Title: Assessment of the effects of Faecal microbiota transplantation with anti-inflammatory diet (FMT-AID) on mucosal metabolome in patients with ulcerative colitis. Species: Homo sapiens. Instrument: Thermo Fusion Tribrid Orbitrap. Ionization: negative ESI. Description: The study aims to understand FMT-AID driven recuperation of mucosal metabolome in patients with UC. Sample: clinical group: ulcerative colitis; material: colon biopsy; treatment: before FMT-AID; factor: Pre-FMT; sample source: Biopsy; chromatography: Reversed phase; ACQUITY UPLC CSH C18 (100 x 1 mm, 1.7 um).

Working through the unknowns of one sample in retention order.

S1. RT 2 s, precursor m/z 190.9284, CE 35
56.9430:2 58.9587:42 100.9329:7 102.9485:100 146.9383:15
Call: Likely inorganic or metal-containing ion.

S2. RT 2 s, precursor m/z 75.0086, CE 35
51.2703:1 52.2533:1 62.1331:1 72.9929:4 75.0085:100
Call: The ion is C2H3O3-. This scan alone may not settle the call.

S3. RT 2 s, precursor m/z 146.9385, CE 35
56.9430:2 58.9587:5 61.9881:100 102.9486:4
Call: Probably not a sample metabolite as such: iron adduct ion, FeC2H3O4-. This scan alone may not settle the call.

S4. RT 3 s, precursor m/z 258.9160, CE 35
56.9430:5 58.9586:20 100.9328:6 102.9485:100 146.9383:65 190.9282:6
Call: Likely inorganic or metal-containing ion.

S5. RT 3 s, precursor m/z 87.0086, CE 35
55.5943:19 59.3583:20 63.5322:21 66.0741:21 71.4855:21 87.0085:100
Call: Best ion formula, uncertain: C3H3O3-. Another ion of the same compound would help confirm this. Much of the strong signal is not assigned to this ion.

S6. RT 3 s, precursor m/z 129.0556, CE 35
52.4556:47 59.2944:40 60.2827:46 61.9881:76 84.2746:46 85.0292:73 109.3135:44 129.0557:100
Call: The ion is C6H9O3-. This scan alone may not settle the call. Much of the strong signal is not assigned to this ion.

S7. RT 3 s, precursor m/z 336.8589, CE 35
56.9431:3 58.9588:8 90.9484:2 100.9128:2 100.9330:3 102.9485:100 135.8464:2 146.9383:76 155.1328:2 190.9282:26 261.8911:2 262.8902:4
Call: Likely inorganic or metal-containing ion.

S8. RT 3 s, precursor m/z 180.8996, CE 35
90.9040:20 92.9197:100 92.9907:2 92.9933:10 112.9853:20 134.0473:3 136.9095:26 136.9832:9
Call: Likely inorganic or metal-containing ion. The spectrum may be mixed.

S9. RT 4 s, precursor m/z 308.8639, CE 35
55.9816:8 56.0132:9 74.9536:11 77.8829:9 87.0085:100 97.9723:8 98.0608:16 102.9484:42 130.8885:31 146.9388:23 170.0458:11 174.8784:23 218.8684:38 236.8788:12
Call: Likely inorganic or metal-containing ion.

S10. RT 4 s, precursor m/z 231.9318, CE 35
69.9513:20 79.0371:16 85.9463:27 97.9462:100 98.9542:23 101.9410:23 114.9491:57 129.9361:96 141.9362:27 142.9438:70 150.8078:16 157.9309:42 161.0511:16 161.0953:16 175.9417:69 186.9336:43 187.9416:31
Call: Likely inorganic or metal-containing ion.

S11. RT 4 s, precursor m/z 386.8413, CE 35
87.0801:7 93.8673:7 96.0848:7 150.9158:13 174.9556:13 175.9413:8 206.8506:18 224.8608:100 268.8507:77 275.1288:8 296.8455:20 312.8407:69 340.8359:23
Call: Likely inorganic or metal-containing ion.

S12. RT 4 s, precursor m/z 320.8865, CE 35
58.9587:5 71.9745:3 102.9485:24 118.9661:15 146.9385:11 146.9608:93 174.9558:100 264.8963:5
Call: Likely inorganic or metal-containing ion.

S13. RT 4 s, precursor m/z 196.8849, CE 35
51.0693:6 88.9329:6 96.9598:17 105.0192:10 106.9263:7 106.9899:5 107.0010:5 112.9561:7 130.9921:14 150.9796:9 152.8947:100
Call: Likely inorganic or metal-containing ion.

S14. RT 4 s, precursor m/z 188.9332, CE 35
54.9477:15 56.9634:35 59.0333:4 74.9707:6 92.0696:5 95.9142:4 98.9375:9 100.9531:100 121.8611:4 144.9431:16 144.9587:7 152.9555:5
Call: Likely inorganic or metal-containing ion.

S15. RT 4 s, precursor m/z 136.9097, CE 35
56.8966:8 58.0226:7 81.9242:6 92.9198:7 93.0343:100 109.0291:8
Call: No confident formula. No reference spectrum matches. The spectrum may be mixed.

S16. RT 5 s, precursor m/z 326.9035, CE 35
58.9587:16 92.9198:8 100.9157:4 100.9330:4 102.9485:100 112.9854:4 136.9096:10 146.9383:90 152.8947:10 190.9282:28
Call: Likely inorganic or metal-containing ion.

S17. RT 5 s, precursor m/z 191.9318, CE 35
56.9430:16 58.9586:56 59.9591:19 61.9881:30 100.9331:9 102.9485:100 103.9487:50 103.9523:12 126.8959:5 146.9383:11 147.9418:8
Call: Likely inorganic or metal-containing ion. The spectrum may be mixed.

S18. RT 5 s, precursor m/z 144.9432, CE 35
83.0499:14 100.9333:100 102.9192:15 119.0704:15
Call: Likely inorganic or metal-containing ion. The spectrum may be mixed.

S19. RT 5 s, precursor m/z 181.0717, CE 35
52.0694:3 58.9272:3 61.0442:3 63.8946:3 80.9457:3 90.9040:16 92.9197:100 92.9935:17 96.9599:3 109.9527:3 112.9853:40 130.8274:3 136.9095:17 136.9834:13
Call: Best ion formula, uncertain: C6H13O6-. The call may need more than this one scan. Much of the strong signal is not assigned to this ion. The spectrum may be mixed.

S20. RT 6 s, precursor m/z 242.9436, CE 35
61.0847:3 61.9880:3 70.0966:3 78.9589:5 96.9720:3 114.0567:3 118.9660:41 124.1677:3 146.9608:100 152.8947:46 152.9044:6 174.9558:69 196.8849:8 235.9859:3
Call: Likely inorganic or metal-containing ion.

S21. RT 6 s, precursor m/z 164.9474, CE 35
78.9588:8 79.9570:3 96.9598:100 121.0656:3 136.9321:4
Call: Likely inorganic or metal-containing ion. The spectrum may be mixed.

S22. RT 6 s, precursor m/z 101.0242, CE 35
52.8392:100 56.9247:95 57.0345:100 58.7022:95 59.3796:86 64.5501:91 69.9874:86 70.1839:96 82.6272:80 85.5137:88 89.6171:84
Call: Best ion formula, uncertain: C4H5O3-. Much of the strong signal is not assigned to this ion.
